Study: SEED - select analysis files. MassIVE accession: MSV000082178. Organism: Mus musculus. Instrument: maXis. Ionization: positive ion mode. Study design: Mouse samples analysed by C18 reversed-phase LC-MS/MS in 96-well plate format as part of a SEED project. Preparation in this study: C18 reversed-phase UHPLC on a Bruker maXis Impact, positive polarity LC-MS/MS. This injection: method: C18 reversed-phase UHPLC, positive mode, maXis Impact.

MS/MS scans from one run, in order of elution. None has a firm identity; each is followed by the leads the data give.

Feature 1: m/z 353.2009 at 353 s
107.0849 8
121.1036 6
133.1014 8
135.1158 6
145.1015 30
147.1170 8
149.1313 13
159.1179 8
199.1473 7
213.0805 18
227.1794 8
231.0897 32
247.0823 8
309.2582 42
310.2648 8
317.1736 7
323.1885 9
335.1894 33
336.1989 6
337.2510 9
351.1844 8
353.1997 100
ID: Fragments with one fitting formula: 147.1170 C11H15+, 145.1015 C11H13+, 133.1014 C10H13+.

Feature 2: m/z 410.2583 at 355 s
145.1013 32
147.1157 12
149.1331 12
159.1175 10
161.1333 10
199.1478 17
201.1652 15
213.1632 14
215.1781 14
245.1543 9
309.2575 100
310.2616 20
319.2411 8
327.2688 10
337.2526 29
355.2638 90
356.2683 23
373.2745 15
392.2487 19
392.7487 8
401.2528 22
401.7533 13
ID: Neutral losses: H2O to 392.2487. Fragments with one fitting formula: 159.1175 C12H15+, 149.1331 C11H17+, 145.1013 C11H13+.

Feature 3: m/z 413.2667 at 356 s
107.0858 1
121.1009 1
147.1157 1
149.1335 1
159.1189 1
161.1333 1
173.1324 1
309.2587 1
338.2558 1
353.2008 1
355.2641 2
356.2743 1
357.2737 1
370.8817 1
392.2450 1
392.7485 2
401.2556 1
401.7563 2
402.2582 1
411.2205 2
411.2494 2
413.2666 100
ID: Fragments: 355.2641 C24H35O2+, 309.2587 C23H33+, 161.1333 C12H17+, 149.1335 C11H17+, 121.1009 C9H13+, 107.0858 C8H11+. [M+Na]+ of C24H38O4; best candidate, uncertain: 12-Ketolithocholic acid, CC(CCC(=O)O)C1CCC2C3CCC4CC(O)CCC4(C)C3CC(=O)C12C.

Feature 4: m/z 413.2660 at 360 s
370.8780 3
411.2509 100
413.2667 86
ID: Ion formula probably C24H38NaO4+. This scan alone may not settle the call.

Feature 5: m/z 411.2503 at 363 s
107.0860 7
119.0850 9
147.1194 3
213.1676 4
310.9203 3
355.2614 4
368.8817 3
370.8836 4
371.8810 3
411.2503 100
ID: Peaks explained: 119.0850 C9H11+, 107.0860 C8H11+. Ion formula probably C24H36NaO4+. Estimated probability 0.70.

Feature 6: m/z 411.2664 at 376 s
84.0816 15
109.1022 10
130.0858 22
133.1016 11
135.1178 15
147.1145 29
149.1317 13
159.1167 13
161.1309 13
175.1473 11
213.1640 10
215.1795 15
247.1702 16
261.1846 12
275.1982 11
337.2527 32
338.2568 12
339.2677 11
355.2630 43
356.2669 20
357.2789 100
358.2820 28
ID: Fragments with one fitting formula: 159.1167 C12H15+, 133.1016 C10H13+.

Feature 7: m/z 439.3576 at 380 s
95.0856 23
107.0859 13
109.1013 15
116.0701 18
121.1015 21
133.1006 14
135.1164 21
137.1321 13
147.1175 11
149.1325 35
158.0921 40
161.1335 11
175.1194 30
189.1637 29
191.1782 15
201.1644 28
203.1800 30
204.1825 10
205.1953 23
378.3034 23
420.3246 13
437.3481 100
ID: Peaks explained: 203.1800 C15H23+, 201.1644 C15H21+, 189.1637 C14H21+, 149.1325 C11H17+. Composition C30H47O2+; not identified further. Estimated probability 0.98.

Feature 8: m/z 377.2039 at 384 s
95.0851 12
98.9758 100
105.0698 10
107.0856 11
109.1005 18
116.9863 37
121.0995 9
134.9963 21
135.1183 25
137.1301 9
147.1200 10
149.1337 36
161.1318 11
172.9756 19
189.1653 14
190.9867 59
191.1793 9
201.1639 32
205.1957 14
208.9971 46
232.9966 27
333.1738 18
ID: Fragments with one fitting formula: 107.0856 C8H11+, 105.0698 C8H9+, 95.0851 C7H11+.

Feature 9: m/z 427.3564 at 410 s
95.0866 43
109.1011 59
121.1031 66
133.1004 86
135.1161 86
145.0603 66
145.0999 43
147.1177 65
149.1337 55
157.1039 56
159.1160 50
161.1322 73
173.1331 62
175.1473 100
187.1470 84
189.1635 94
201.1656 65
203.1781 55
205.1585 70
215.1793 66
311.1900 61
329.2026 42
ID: Composition C29H47O2+; not identified further. This scan alone may not settle the call. Estimated probability 0.97.

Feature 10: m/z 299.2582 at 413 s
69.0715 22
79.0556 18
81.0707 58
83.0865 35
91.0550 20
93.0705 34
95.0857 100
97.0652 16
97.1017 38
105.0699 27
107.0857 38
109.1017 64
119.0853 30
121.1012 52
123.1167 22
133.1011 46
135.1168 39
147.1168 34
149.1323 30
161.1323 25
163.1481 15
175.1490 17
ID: Fragments: 135.1168 C10H15+, 133.1011 C10H13+, 121.1012 C9H13+, 109.1017 C8H13+, 95.0857 C7H11+, 81.0707 C6H9+. A weak lead: FA 18:1;O, C18H34O3, [M+H]+. Estimated probability 0.51.

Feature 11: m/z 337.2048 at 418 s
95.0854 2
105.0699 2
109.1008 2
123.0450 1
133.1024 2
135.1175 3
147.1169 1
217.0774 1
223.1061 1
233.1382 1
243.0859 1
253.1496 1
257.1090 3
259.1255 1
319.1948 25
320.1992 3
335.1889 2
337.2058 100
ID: Neutral losses: H2O to 319.1948. Fragments with one fitting formula: 109.1008 C8H13+, 105.0699 C8H9+, 95.0854 C7H11+.

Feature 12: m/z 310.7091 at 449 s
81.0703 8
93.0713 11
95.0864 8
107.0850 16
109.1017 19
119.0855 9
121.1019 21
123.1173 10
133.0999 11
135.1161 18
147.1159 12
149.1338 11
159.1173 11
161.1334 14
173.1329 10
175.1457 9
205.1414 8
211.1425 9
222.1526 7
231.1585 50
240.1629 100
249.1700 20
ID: Fragments with one fitting formula: 109.1017 C8H13+, 81.0703 C6H9+.

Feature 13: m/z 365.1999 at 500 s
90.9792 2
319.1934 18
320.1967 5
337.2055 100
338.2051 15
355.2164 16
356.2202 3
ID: Formula candidates: C20H30ClN2O2+ 0.09. Neutral losses: CO to 337.2055.

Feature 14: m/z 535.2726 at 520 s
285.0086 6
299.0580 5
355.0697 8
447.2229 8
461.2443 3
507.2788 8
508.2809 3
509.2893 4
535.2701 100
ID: Reads as siloxane background ion. This scan alone may not settle the call. Estimated probability 0.91.

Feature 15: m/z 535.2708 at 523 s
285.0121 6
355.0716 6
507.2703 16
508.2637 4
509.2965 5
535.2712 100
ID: Reads as siloxane background ion. This scan alone may not settle the call. Estimated probability 0.93.

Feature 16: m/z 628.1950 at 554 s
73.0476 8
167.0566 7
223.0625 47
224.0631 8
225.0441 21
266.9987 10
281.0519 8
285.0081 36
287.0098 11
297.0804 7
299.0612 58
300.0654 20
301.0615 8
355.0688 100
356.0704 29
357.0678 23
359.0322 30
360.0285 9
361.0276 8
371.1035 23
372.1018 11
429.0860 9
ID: Reads as siloxane background ion. Estimated probability 0.95.

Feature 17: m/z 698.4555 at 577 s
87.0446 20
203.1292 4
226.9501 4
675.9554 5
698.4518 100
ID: Reads as siloxane background ion. This scan alone may not settle the call. Estimated probability 0.90.

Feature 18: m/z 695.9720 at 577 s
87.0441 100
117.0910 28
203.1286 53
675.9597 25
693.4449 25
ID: Fragments with one fitting formula: 117.0910 C6H13O2+, 87.0441 C4H7O2+.

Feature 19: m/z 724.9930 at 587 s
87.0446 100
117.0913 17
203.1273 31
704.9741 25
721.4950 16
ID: Fragments with one fitting formula: 117.0913 C6H13O2+, 87.0446 C4H7O2+.

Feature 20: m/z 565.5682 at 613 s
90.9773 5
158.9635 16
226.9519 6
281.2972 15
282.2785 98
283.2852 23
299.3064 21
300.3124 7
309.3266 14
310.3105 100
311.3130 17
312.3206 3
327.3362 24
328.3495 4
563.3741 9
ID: Fragment formulas: 327.3362 C20H43N2O+, 310.3105 C20H40NO+, 299.3064 C18H39N2O+, 282.2785 C18H36NO+. Likely N-[2-(hexadecanoylamino)ethyl]octadecanamide, CCCCCCCCCCCCCCCCCC(=O)NCCNC(=O)CCCCCCCCCCCCCCC or a close isomer (C36H72N2O2, [M+H]+). Estimated probability 0.73.
Structure candidates for C36H72N2O2 [M+H]+, most likely first: N-[2-(hexadecanoylamino)ethyl]octadecanamide, CCCCCCCCCCCCCCCCCC(=O)NCCNC(=O)CCCCCCCCCCCCCCC (0.73) | something else (0.27)

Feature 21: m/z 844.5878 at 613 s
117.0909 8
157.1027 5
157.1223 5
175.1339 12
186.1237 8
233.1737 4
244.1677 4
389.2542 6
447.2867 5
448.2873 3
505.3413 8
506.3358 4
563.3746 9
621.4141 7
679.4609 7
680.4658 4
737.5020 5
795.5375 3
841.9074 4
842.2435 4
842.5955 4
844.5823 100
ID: Fragments with one fitting formula: 157.1223 C9H17O2+, 117.0909 C6H13O2+.

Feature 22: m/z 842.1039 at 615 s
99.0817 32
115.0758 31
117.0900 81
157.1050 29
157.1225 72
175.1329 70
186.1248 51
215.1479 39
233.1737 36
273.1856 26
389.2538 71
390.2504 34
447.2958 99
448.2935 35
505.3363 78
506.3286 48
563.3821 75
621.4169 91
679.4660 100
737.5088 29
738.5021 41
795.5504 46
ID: Fragments with one fitting formula: 157.1225 C9H17O2+, 115.0758 C6H11O2+.
